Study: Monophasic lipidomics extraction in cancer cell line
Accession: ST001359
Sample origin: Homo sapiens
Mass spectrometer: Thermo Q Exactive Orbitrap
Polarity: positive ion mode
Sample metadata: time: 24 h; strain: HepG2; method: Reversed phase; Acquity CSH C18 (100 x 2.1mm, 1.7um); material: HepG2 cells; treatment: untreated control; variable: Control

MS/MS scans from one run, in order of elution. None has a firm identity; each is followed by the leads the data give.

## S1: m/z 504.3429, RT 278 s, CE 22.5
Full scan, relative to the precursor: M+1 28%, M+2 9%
114.066 [100] = C4H8N3O+
Best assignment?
Best ion formula, uncertain: C28H46N3O5+.
Chance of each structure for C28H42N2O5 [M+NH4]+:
fenoxedil, CCCCOc1ccc(OCC(=O)N(CCN(CC)CC)c2cc(OCC)ccc2OCC)cc1 0.26
something else 0.74

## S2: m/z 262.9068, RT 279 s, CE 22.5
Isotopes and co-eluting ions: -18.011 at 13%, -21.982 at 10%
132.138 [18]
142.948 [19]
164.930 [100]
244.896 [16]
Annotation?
Reads as inorganic or metal-containing ion.

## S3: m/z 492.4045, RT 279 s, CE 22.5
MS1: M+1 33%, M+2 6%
102.128 [100] = C6H16N+
Annotation?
Best ion formula, uncertain: C30H54NO4+.

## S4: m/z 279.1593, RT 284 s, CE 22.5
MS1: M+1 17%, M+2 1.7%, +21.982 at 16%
57.070 [4]
149.023 [100] = C8H5O3+
205.086 [4]
Which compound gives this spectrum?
[M+H]+ of C16H22O4; a weak lead is Dibutyl phthalate, CCCCOC(=O)c1ccccc1C(=O)OCCCC or something close to it.
Chance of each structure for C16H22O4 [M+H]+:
Dibutyl phthalate, CCCCOC(=O)c1ccccc1C(=O)OCCCC 0.38
Butyl isobutyl phthalate, CCCCOC(=O)c1ccccc1C(=O)OCC(C)C 0.07
Octyl hydrogen phthalate, CCCCCCCCOC(=O)c1ccccc1C(=O)O 0.04
something else 0.51

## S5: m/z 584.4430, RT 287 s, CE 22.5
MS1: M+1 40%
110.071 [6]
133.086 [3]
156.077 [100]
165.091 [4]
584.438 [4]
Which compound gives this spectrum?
Tentative formulas, best first: C35H58N3O4+ (80% of fragment height).

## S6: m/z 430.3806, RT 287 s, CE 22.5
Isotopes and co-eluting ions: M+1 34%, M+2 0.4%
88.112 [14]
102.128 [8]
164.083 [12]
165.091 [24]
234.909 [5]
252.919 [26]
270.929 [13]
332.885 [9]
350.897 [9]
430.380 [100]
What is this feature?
Small ions: 102.128 C6H16N+, 88.112 C5H14N+.

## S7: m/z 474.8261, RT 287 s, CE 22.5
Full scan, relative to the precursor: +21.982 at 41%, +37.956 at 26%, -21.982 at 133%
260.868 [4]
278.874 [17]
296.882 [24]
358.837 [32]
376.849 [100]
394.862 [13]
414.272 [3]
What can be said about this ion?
Reads as inorganic or metal-containing ion.

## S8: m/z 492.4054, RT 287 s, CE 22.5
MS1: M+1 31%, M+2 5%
88.112 [3]
102.128 [100] = C6H16N+
Annotation?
Best ion formula, uncertain: C30H54NO4+.

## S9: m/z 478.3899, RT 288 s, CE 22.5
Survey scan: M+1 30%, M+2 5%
88.112 [100] = C5H14N+
What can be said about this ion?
Composition C29H52NO4+; not identified further.

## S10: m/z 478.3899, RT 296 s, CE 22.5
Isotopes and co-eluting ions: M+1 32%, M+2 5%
88.112 [100] = C5H14N+
Which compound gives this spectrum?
Composition C29H52NO4+; not identified further.

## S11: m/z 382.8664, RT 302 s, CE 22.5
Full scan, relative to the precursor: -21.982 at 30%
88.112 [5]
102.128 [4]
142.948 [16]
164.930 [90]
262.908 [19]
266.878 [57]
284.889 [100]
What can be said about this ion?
Reads as inorganic or metal-containing ion.

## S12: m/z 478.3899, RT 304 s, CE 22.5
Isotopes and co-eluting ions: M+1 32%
88.112 [100] = C5H14N+
Annotation?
Composition C29H52NO4+; not identified further.

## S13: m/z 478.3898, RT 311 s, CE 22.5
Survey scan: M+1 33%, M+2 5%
88.112 [100] = C5H14N+
Annotation?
Composition C29H52NO4+; not identified further. This scan alone may not settle the call.

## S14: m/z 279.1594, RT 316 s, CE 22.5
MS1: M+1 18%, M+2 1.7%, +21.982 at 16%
57.070 [4]
149.023 [100] = C8H5O3+
205.086 [3]
What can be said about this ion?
[M+H]+ of C16H22O4; a weak lead is Dibutyl phthalate, CCCCOC(=O)c1ccccc1C(=O)OCCCC or something close to it.
Chance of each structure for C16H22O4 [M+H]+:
Dibutyl phthalate, CCCCOC(=O)c1ccccc1C(=O)OCCCC 0.38
Butyl isobutyl phthalate, CCCCOC(=O)c1ccccc1C(=O)OCC(C)C 0.10
Octyl hydrogen phthalate, CCCCCCCCOC(=O)c1ccccc1C(=O)O 0.05
Diisobutyl phthalate, CC(C)COC(=O)c1ccccc1C(=O)OCC(C)C 0.03
something else 0.44

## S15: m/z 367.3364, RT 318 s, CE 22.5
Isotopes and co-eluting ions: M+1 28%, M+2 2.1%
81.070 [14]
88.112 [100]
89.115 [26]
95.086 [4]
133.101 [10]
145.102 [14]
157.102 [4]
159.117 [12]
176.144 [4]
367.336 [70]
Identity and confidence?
Best ion formula, uncertain: C27H43+. May be an in-source fragment. Some main peaks are unassigned, so the spectrum may be mixed.
